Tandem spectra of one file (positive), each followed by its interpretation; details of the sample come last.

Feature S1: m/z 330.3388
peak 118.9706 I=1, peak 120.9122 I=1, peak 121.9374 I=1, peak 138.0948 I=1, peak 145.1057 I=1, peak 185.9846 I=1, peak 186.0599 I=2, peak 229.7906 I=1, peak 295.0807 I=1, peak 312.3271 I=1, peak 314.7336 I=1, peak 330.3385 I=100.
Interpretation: Ion formula probably C20H44NO2+. Eluted at 79 s.

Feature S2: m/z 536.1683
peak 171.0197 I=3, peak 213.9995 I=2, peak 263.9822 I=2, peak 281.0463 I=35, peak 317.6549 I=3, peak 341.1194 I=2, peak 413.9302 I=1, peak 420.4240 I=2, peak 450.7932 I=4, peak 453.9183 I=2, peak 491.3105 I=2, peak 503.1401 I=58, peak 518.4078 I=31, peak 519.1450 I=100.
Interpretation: Likely siloxane background ion. A better scan would help confirm this. Confidence 0.93. Eluted at 85 s.

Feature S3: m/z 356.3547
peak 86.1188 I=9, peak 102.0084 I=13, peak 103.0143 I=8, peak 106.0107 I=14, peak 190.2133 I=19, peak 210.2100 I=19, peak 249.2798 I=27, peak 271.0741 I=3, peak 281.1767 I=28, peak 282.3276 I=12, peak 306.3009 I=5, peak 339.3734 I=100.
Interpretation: Ion formula probably C22H46NO2+. A better scan would help confirm this. Some main peaks are unassigned, so the spectrum may be mixed. Eluted at 77 s.

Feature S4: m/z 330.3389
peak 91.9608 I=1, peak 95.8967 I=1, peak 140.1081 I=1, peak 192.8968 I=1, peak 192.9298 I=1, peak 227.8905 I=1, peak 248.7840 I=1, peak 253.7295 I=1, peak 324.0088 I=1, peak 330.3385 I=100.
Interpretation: Ion formula probably C20H44NO2+. Eluted at 58 s.

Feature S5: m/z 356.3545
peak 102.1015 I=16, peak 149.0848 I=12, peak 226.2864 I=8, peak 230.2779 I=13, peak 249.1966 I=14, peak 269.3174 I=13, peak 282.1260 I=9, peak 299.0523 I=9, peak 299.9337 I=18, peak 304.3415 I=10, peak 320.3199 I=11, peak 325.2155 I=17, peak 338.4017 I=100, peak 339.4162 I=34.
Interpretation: Ion formula probably C22H46NO2+. Some main peaks are unassigned, so the spectrum may be mixed. Eluted at 109 s.

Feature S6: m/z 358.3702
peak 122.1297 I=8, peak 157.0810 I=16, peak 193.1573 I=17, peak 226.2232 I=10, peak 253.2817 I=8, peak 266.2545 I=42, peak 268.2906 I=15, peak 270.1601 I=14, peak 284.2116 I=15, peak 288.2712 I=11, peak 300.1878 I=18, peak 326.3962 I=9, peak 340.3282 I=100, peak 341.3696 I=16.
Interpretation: Ion formula probably C22H48NO2+. A better scan would help confirm this. Some main peaks are unassigned, so the spectrum may be mixed. Eluted at 110 s.

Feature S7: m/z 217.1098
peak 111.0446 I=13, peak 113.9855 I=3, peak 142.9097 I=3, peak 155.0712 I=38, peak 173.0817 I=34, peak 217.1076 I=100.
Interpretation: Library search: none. Formula: undetermined. By mass alone: 173.0817 C8H13O4+, 155.0712 C8H11O3+. Eluted at 114 s.

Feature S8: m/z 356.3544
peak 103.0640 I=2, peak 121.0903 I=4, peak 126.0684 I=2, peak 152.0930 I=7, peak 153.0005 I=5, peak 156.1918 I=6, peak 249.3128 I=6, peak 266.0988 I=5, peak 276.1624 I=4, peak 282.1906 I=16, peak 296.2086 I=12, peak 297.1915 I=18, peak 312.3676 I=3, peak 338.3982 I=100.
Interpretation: Ion formula probably C22H46NO2+. Some main peaks are unassigned, so the spectrum may be mixed. Eluted at 88 s.

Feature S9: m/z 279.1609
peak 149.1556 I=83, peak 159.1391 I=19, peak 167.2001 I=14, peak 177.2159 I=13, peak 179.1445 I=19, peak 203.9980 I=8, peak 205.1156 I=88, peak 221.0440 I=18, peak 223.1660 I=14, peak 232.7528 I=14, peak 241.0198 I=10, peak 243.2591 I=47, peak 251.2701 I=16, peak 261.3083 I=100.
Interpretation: Ion formula probably C16H23O4+. A better scan would help confirm this. Some main peaks are unassigned, so the spectrum may be mixed. Eluted at 74 s.

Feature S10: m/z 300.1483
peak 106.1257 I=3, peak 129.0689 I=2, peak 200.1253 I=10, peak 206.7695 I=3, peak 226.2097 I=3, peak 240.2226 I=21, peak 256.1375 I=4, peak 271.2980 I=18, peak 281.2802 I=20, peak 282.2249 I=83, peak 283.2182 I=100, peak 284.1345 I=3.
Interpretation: Ion formula probably C14H23ClN3O2+. A better scan would help confirm this. Some main peaks are unassigned, so the spectrum may be mixed. Eluted at 98 s.

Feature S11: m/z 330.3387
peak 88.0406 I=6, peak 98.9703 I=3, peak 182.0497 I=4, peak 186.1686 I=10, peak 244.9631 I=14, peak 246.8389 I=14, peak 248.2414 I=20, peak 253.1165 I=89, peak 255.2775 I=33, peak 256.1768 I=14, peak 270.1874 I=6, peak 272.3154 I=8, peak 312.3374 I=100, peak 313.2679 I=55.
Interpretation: Ion formula probably C20H44NO2+. Some main peaks are unassigned, so the spectrum may be mixed. Eluted at 111 s.

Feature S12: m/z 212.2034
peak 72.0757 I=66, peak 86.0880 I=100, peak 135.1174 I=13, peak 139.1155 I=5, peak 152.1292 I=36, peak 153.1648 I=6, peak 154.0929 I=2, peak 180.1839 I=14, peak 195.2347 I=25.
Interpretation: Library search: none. Formula: undetermined. By mass alone: 153.1648 C11H21+. Eluted at 91 s.

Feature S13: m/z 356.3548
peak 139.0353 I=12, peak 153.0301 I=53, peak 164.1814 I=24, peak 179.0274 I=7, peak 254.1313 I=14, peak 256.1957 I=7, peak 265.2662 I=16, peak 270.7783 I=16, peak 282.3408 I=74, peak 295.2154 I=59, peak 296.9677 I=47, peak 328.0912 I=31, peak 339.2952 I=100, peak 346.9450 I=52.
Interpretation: Ion formula probably C22H46NO2+. A better scan would help confirm this. Some main peaks are unassigned, so the spectrum may be mixed. Eluted at 56 s.

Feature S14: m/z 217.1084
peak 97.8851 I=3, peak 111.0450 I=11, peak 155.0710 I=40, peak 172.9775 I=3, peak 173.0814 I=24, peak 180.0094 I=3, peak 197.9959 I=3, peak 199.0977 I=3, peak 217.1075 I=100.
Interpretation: Ion formula probably C10H17O5+. This spectrum alone may not be enough to confirm it. Confidence 0.74. Eluted at 93 s.
Peak assignments: 217.1075: precursor; 199.0977: C10H15O4+ (H2O lost); 173.0814: C8H13O4+ (C2H4O lost); 155.0710: C8H11O3+ (C2H6O2 lost); 111.0450: C6H7O2+
Possible structures (probability): bis(2-hydroxyethyl) hexanedioate, O=C(CCCCC(=O)OCCO)OCCO as [M+H-H2O]+ 9%; Lactone G (AA-DEG), O=C1CCCCC(=O)OCCOCCO1 as [M+H]+ 9%; 6-[2-(2-hydroxyethoxy)ethoxy]-6-oxohexanoic acid, O=C(O)CCCCC(=O)OCCOCCO as [M+H-H2O]+ 6%; none of these 76%

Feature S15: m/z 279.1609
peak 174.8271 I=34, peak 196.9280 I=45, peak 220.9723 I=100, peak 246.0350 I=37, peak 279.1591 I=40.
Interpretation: Ion formula probably C16H23O4+. A better scan would help confirm this. Eluted at 95 s.

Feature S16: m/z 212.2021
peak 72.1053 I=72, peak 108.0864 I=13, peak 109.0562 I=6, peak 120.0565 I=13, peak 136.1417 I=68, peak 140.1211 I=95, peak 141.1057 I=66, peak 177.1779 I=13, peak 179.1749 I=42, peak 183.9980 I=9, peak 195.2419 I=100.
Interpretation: Ion formula probably C13H26NO+. Some main peaks are unassigned, so the spectrum may be mixed. Eluted at 124 s.

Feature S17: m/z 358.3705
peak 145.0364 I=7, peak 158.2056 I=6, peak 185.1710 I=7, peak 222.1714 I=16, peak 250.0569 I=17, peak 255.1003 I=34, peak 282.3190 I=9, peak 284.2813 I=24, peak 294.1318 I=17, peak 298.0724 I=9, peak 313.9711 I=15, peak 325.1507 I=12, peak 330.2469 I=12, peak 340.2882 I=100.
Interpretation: Ion formula probably C22H48NO2+. A better scan would help confirm this. Some main peaks are unassigned, so the spectrum may be mixed. Eluted at 78 s.

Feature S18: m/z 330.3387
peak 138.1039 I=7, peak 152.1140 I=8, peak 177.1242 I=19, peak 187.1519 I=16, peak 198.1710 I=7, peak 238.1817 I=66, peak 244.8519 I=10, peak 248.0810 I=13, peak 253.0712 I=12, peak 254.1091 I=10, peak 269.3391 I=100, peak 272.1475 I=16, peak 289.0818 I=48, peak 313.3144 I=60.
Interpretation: Ion formula probably C20H44NO2+. Some main peaks are unassigned, so the spectrum may be mixed. Eluted at 90 s.

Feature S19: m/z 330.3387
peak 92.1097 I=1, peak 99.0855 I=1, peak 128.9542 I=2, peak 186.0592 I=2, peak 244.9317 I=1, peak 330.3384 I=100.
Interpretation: Ion formula probably C20H44NO2+. Eluted at 111 s.

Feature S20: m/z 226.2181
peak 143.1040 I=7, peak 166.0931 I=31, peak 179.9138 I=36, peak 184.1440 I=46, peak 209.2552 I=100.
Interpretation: Ion formula probably C14H28NO+. This ion alone may not settle the call. Some main peaks are unassigned, so the spectrum may be mixed. Eluted at 64 s.

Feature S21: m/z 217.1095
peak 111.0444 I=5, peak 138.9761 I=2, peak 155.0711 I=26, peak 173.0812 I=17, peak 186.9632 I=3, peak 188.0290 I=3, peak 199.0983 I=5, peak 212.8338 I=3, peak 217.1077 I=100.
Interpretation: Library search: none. Formula: undetermined. Neutral losses: H2O to 199.0983. By mass alone: 155.0711 C8H11O3+. Eluted at 72 s.

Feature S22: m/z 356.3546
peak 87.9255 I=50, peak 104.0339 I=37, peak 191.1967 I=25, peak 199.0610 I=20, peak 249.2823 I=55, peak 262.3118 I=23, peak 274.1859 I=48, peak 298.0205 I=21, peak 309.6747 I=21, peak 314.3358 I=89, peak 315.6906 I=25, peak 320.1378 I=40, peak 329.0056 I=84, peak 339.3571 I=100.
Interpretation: Composition C22H46NO2+; not identified further. A better scan would help confirm this. Some main peaks are unassigned, so the spectrum may be mixed. Eluted at 99 s.

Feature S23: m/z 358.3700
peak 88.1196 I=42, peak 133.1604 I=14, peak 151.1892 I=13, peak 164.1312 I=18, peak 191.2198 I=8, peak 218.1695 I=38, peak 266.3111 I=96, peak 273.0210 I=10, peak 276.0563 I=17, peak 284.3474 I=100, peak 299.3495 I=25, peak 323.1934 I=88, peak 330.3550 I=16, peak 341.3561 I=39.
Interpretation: Ion formula probably C22H48NO2+. Some main peaks are unassigned, so the spectrum may be mixed. Eluted at 89 s.

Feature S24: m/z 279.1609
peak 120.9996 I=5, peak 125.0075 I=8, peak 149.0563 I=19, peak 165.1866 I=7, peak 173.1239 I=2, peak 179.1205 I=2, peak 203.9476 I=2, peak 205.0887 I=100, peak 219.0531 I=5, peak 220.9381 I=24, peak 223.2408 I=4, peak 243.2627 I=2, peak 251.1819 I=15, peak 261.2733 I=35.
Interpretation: Ion formula probably C16H23O4+. A better scan would help confirm this. Some main peaks are unassigned, so the spectrum may be mixed. Eluted at 95 s.

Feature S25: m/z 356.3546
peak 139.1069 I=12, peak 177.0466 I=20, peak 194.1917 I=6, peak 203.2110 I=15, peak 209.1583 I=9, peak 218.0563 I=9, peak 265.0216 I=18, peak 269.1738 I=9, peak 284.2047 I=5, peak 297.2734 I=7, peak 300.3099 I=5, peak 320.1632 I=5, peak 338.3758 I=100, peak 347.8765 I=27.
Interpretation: Ion formula probably C22H46NO2+. Some main peaks are unassigned, so the spectrum may be mixed. Eluted at 131 s.

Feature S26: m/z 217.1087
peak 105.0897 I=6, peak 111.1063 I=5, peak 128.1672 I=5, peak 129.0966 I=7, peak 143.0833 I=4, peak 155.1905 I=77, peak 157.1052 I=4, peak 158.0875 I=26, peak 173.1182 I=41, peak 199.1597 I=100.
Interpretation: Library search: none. Formula: undetermined. Neutral losses: CO2 to 173.1182. By mass alone: 173.1182 C9H17O3+. Eluted at 82 s.

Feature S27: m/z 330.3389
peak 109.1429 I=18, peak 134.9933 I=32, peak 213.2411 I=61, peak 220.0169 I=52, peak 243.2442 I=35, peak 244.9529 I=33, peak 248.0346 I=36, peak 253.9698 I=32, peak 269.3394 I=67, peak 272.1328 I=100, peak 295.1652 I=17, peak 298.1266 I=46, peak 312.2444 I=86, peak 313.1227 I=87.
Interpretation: Ion formula probably C20H44NO2+. A better scan would help confirm this. Some main peaks are unassigned, so the spectrum may be mixed. Eluted at 59 s.

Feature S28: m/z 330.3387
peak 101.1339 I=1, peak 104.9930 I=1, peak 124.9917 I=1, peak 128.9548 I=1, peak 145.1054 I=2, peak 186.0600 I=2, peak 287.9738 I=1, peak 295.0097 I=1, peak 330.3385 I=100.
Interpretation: Ion formula probably C20H44NO2+. Eluted at 90 s.

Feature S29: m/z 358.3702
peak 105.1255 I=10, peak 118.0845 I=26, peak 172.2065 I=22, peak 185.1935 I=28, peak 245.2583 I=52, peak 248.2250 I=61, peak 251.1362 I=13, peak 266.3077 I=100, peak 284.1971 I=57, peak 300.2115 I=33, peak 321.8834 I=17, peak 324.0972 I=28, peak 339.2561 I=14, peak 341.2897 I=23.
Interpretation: Ion formula probably C22H48NO2+. Some main peaks are unassigned, so the spectrum may be mixed. Eluted at 57 s.

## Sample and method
Sample origin: Homo sapiens
Instrument: LTQ Orbitrap Velos
Study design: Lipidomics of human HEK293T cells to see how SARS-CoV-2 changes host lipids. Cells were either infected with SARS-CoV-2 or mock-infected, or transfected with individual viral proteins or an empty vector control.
Run details: time: 48 h; material: cells; treatment: viral protein orf7b plasmid; strain: HEK293T
Data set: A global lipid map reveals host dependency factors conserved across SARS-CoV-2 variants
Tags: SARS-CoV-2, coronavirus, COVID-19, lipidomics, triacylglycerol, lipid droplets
